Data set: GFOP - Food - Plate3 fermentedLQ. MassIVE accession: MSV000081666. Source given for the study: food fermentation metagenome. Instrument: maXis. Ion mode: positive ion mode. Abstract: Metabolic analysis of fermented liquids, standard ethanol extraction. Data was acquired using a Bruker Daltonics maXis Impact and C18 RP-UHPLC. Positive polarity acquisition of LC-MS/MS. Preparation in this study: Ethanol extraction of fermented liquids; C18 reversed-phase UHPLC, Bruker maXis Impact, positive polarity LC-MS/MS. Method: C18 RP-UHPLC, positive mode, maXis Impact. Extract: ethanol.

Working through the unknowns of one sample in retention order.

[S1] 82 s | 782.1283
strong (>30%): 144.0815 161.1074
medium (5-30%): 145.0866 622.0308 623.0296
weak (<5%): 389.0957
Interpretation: Small ions: 161.1074 C10H13N2+, 144.0815 C10H10N+.

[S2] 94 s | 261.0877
strong (>30%): 170.0610 [C11H8NO+ (loss of C2H5NO3)] 188.0709 [C11H10NO2+ (loss of C2H3NO2)]
medium (5-30%): 84.0831 131.0036 142.0658 [C10H8N+] 146.0613 [C9H8NO+] 149.0115 167.0240 171.0630 189.0703
weak (<5%): 86.0971 143.0698 145.0803
Interpretation: Tentatively O=C(O)C1Cc2c([nH]c3ccccc23)C(C(=O)O)N1 (C13H12N2O4, [M+H]+).
Chance of each structure for C13H12N2O4 [M+H]+: O=C(O)C1Cc2c([nH]c3ccccc23)C(C(=O)O)N1, p=0.56 | something else, p=0.44

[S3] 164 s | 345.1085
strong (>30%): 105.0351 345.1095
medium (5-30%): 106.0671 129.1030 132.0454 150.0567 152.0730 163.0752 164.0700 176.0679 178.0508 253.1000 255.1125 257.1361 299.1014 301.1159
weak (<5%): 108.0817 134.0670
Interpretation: Small ions: 129.1030 C6H13N2O+, 108.0817 C7H10N+.

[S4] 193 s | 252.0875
strong (>30%): 120.0813 [C8H10N+] 146.0605 [C9H8NO+]
medium (5-30%): 103.0542 [C8H7+] 118.0658 [C8H8N+] 121.0843 188.0712 [C11H10NO2+ (loss of CH2O2 + H2O)] 206.0840
weak (<5%): 128.0530 129.1014 147.0629
Interpretation: Tentatively n-carboxyacetyl-d-phenylalanine, O=C(O)CC(=O)NC(Cc1ccccc1)C(=O)O (C12H13NO5, [M+H]+).
Chance of each structure for C12H13NO5 [M+H]+: n-carboxyacetyl-d-phenylalanine, O=C(O)CC(=O)NC(Cc1ccccc1)C(=O)O, p=0.52 | something else, p=0.48

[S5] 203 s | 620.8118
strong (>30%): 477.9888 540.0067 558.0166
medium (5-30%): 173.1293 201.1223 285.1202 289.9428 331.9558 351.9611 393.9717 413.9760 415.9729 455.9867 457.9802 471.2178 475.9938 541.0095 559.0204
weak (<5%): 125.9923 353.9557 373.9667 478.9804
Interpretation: Reads as inorganic or metal-containing ion.

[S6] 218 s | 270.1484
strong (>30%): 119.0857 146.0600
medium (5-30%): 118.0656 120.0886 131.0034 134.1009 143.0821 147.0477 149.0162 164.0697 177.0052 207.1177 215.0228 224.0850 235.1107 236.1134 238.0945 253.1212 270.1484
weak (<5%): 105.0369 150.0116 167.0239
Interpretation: Candidate ion formulas, none certain: C17H20NO2+ 0.58. The first would be C17H19NO2 as [M+H]+. Assuming C17H20NO2+: fragments: 207.1177 C16H15+, 146.0600 C9H8NO+, 119.0857 C9H11+, 118.0656 C8H8N+. Neutral losses: NH3 to 253.1212, H2O + NH3 to 235.1107.

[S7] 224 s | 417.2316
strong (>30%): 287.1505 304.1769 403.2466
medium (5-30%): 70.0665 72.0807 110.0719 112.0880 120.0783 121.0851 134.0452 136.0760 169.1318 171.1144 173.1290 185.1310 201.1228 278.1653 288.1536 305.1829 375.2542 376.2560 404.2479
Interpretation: Small ions: 72.0807 C4H10N+.

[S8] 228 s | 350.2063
strong (>30%): 120.0816 [C8H10N+]
medium (5-30%): 121.0854 156.0768 [C6H10N3O2+] 167.0270 188.0713 [C11H10NO2+] 191.1192 [C11H15N2O+]
weak (<5%): 145.0508 [C6H9O4+]
Interpretation: Tentatively Ala-Phe-Leu, CC(C)CC(NC(=O)C(Cc1ccccc1)NC(=O)C(C)N)C(=O)O or a related isomer (C18H27N3O4, [M+H]+).
